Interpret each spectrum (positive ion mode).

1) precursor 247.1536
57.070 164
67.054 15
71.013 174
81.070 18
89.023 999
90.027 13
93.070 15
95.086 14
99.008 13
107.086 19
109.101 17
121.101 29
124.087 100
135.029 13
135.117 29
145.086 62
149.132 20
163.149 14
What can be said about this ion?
[M+H]+ of C12H22O5; a weak lead is dibutyl (s)-malate, CCCCOC(=O)CC(O)C(=O)OCCCC or something close to it. Class: Hydroxy acids and derivatives. Confidence 0.52. tR 436 s.
Possible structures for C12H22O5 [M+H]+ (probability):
  dibutyl (s)-malate, CCCCOC(=O)CC(O)C(=O)OCCCC, p=39%
  other, p=61%
Annotated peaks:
  m/z 145.086 C7H13O3+ (loss of C5H10O2)
  m/z 89.023 C3H5O3+ (loss of C9H18O2)
  m/z 71.013 C3H3O2+ (loss of C9H20O3)
  m/z 57.070 C4H9+ (loss of C8H14O5)

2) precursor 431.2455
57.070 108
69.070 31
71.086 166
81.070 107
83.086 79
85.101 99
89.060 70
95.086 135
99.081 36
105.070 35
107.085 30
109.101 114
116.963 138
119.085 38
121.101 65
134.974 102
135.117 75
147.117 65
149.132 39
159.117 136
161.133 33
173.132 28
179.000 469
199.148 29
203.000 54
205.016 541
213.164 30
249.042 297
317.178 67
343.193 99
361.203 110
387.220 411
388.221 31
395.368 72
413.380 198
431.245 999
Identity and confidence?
Small ions: 173.132 C13H17+, 161.133 C12H17+, 159.117 C12H15+, 149.132 C11H17+, 147.117 C11H15+, 135.117 C10H15+, 121.101 C9H13+, 119.085 C9H11+, 109.101 C8H13+, 107.085 C8H11+, 105.070 C8H9+, 99.081 C6H11O+, 95.086 C7H11+, 89.060 C4H9O2+, 85.101 C6H13+, 83.086 C6H11+, 81.070 C6H9+, 71.086 C5H11+, 69.070 C5H9+, 57.070 C4H9+. Formula candidates: C22H39O6S+ 0.18. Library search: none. tR 440 s.

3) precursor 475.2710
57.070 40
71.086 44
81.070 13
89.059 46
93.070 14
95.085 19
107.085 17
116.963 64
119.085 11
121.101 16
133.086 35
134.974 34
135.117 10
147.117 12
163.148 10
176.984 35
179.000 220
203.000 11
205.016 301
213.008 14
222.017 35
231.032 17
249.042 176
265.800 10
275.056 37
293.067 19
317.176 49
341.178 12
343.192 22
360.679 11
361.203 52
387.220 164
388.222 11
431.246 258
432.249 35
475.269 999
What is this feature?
Small ions: 121.101 C9H13+, 107.085 C8H11+, 95.085 C7H11+, 89.059 C4H9O2+, 71.086 C5H11+, 57.070 C4H9+. No confident formula. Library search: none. tR 438 s.

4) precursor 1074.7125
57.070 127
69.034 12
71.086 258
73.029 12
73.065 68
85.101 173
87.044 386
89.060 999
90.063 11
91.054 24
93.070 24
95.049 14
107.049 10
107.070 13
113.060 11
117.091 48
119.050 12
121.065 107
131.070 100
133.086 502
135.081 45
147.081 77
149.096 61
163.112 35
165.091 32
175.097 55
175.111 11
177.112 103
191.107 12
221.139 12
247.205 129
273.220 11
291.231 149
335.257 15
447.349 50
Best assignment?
Small ions: 149.096 C10H13O+, 133.086 C6H13O3+, 131.070 C6H11O3+, 89.060 C4H9O2+, 87.044 C4H7O2+, 85.101 C6H13+, 73.065 C4H9O+, 71.086 C5H11+, 57.070 C4H9+. No confident formula. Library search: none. tR 403 s.

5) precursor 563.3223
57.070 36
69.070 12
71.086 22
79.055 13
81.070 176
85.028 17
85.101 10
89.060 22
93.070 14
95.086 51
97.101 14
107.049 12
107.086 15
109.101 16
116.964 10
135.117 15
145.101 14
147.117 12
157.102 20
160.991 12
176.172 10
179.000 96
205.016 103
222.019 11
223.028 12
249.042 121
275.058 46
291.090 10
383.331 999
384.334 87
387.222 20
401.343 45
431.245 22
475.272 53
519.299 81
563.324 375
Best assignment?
Small ions: 95.086 C7H11+, 81.070 C6H9+. No confident formula. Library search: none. tR 434 s.

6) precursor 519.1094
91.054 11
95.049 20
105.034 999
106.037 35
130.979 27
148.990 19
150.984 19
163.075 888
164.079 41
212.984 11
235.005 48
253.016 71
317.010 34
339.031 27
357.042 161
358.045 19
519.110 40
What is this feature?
Formula candidates: C20H27N2O10S2+ 0.34. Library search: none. tR 383 s.

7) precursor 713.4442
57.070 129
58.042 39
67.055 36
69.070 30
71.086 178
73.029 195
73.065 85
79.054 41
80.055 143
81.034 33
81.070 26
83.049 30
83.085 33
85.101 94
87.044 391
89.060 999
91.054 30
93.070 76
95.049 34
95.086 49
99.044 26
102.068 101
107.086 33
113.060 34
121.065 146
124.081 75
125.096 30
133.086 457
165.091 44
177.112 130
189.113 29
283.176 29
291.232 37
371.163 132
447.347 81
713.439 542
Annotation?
Small ions: 133.086 C6H13O3+, 121.065 C8H9O+, 93.070 C7H9+, 89.060 C4H9O2+, 87.044 C4H7O2+, 85.101 C6H13+, 73.065 C4H9O+, 73.029 C3H5O2+, 71.086 C5H11+, 57.070 C4H9+. Formula candidates: C38H65O12+ 0.17. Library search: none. tR 386 s.

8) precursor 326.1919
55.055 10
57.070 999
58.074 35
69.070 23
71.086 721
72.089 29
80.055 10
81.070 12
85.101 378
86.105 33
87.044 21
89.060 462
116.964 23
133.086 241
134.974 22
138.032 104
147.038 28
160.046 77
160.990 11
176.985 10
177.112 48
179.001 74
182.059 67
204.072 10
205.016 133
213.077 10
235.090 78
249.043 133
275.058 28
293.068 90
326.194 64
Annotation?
Small ions: 133.086 C6H13O3+, 89.060 C4H9O2+, 85.101 C6H13+, 71.086 C5H11+, 57.070 C4H9+. Formula candidates: C12H28N3O7+ 0.09. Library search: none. tR 431 s.

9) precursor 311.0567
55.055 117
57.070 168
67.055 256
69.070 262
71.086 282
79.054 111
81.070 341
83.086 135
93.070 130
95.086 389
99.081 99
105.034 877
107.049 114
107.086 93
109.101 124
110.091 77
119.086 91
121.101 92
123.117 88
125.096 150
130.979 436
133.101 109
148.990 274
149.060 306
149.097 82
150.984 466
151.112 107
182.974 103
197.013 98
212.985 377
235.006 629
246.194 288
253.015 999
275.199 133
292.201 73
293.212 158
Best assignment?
Ion formula probably C11H13F2O8+. Confidence 0.59. tR 384 s.
Annotated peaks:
  m/z 253.015 C8H7F2O7+ (loss of C3H6O)
  m/z 235.006 C8H5F2O6+ (loss of C3H8O2)
  m/z 212.985 C5H3F2O7+ (loss of C6H10O)
  m/z 182.974 C4HF2O6+ (loss of C7H12O2)
  m/z 150.984 C4HF2O4+ (loss of C7H12O4)
  m/z 149.060 C9H9O2+ (loss of C2H4F2O6)
  m/z 148.990 CH3F2O6+ (loss of C10H10O2)
  m/z 130.979 CHF2O5+ (loss of C10H12O3)
  m/z 125.096 C8H13O+ (loss of C3F2O7)
  m/z 119.086 C9H11+ (loss of C2H2F2O8)
  m/z 109.101 C8H13+
  m/z 107.086 C8H11+
  m/z 107.049 C7H7O+
  m/z 105.034 C7H5O+
  m/z 99.081 C6H11O+
  m/z 95.086 C7H11+
  m/z 93.070 C7H9+
  m/z 83.086 C6H11+
  m/z 81.070 C6H9+
  m/z 79.054 C6H7+
  m/z 71.086 C5H11+
  m/z 69.070 C5H9+
  m/z 67.055 C5H7+
  m/z 57.070 C4H9+
  m/z 55.055 C4H7+

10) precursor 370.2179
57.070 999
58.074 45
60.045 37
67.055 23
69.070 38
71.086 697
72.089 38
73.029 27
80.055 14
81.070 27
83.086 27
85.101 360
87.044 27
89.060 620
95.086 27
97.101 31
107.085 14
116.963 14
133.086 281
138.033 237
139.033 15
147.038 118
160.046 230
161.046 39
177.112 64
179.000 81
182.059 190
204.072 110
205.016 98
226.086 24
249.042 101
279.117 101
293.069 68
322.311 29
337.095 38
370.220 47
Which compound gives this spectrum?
Small ions: 133.086 C6H13O3+, 89.060 C4H9O2+, 85.101 C6H13+, 71.086 C5H11+, 57.070 C4H9+. No confident formula. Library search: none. tR 427 s.

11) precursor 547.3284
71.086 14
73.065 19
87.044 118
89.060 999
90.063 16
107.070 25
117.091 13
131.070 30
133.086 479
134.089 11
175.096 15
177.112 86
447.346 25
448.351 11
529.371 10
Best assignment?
Likely dodecaethylene glycol, OCCOCCOCCOCCOCCOCCOCCOCCOCCOCCOCCOCCO or a close isomer (C24H50O13, [M+H]+). Class: Organooxygen compounds. Confidence 0.82. tR 423 s.
Possible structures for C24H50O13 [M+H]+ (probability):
  dodecaethylene glycol, OCCOCCOCCOCCOCCOCCOCCOCCOCCOCCOCCOCCO, p=42%
  other, p=58%
Annotated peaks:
  m/z 177.112 C8H17O4+
  m/z 133.086 C6H13O3+
  m/z 89.060 C4H9O2+
  m/z 87.044 C4H7O2+

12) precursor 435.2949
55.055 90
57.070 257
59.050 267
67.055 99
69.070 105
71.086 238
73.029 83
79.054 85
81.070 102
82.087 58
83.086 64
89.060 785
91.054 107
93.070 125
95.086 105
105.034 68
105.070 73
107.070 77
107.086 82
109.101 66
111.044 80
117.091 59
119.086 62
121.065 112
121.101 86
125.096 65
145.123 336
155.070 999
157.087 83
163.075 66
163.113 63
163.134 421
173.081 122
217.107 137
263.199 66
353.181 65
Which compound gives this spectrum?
[M+H]+ of C22H42O8; a weak lead is bis[2-(2-butoxyethoxy)ethyl] 3-methylpentanedioate, CCCCOCCOCCOC(=O)CC(C)CC(=O)OCCOCCOCCCC or something close to it. Confidence 0.50. tR 387 s.
Possible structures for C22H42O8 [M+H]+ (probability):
  Bis[2-(2-butoxyethoxy)ethyl] hexandioate, CCCCOCCOCCOC(=O)CCCCC(=O)OCCOCCOCCCC, p=29%
  bis[2-[2-(2-methylpropoxy)ethoxy]ethyl] hexanedioate, CC(C)COCCOCCOC(=O)CCCCC(=O)OCCOCCOCC(C)C, p=3%
  bis[2-(2-butoxyethoxy)ethyl] 3-methylpentanedioate, CCCCOCCOCCOC(=O)CC(C)CC(=O)OCCOCCOCCCC, p=3%
  bis[2-(2-butoxyethoxy)ethyl] 2-propylpropanedioate, CCCCOCCOCCOC(=O)C(CCC)C(=O)OCCOCCOCCCC, p=3%
  other, p=62%
Annotated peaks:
  m/z 217.107 C10H17O5+
  m/z 173.081 C8H13O4+
  m/z 163.134 C8H19O3+
  m/z 163.075 C10H11O2+
  m/z 157.087 C8H13O3+
  m/z 155.070 C8H11O3+
  m/z 145.123 C8H17O2+
  m/z 125.096 C8H13O+
  m/z 121.101 C9H13+
  m/z 121.065 C8H9O+
  m/z 119.086 C9H11+
  m/z 117.091 C6H13O2+
  m/z 111.044 C6H7O2+
  m/z 109.101 C8H13+
  m/z 107.086 C8H11+
  m/z 107.070 C4H11O3+
  m/z 105.070 C8H9+
  m/z 105.034 C7H5O+
  m/z 95.086 C7H11+
  m/z 93.070 C7H9+
  m/z 91.054 C7H7+
  m/z 89.060 C4H9O2+
  m/z 83.086 C6H11+
  m/z 81.070 C6H9+
  m/z 79.054 C6H7+
  m/z 73.029 C3H5O2+
  m/z 71.086 C5H11+
  m/z 69.070 C5H9+
  m/z 67.055 C5H7+
  m/z 59.050 C3H7O+
  m/z 57.070 C4H9+
  m/z 55.055 C4H7+

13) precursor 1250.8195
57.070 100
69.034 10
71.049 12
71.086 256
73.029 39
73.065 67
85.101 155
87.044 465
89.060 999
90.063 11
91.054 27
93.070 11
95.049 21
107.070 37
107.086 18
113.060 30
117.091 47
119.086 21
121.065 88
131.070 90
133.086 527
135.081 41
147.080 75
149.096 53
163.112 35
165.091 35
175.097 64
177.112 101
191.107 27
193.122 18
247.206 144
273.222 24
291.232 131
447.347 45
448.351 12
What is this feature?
Small ions: 149.096 C10H13O+, 133.086 C6H13O3+, 131.070 C6H11O3+, 121.065 C8H9O+, 89.060 C4H9O2+, 87.044 C4H7O2+, 85.101 C6H13+, 73.065 C4H9O+, 71.086 C5H11+, 57.070 C4H9+. No confident formula. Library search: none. tR 399 s.

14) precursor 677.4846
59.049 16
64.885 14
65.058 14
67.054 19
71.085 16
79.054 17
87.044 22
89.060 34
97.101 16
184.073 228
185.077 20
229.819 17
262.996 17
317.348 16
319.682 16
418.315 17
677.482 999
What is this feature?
Small ions: 97.101 C7H13+, 89.060 C4H9O2+, 87.044 C4H7O2+, 79.054 C6H7+, 71.085 C5H11+, 67.054 C5H7+, 59.049 C3H7O+. Formula candidates: C35H70N2O8P+ 0.20. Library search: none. tR 443 s.

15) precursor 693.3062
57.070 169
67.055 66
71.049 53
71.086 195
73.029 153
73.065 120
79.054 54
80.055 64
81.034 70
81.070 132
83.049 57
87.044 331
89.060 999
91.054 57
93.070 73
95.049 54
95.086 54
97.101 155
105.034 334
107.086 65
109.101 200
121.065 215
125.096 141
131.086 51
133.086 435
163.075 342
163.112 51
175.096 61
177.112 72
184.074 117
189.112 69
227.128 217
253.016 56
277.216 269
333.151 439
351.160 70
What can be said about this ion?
Small ions: 163.112 C11H15O+, 133.086 C6H13O3+, 131.086 C10H11+, 121.065 C8H9O+, 109.101 C8H13+, 107.086 C8H11+, 97.101 C7H13+, 95.086 C7H11+, 95.049 C6H7O+, 93.070 C7H9+, 91.054 C7H7+, 89.060 C4H9O2+, 87.044 C4H7O2+, 83.049 C5H7O+, 81.070 C6H9+, 81.034 C5H5O+, 79.054 C6H7+, 73.065 C4H9O+, 73.029 C3H5O2+, 71.086 C5H11+, 71.049 C4H7O+, 67.055 C5H7+, 57.070 C4H9+. Formula candidates: C30H49N2O16+ 0.26. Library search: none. tR 383 s.

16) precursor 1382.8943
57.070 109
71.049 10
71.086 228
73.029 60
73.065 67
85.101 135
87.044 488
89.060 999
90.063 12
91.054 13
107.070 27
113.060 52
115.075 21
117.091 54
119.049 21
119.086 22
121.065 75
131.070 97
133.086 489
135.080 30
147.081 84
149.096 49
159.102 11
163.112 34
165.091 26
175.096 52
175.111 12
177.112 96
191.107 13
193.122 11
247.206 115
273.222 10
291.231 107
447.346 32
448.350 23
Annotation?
Small ions: 133.086 C6H13O3+, 131.070 C6H11O3+, 121.065 C8H9O+, 117.091 C6H13O2+, 113.060 C6H9O2+, 89.060 C4H9O2+, 87.044 C4H7O2+, 85.101 C6H13+, 73.065 C4H9O+, 73.029 C3H5O2+, 71.086 C5H11+, 57.070 C4H9+. No confident formula. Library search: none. tR 398 s.

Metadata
Instrument: Q Exactive
Sample: run type: blank; method: C18 RP-UHPLC Q Exactive positive
Data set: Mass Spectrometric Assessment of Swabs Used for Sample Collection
Tags: Swab, metabolomics, GNPS, feces
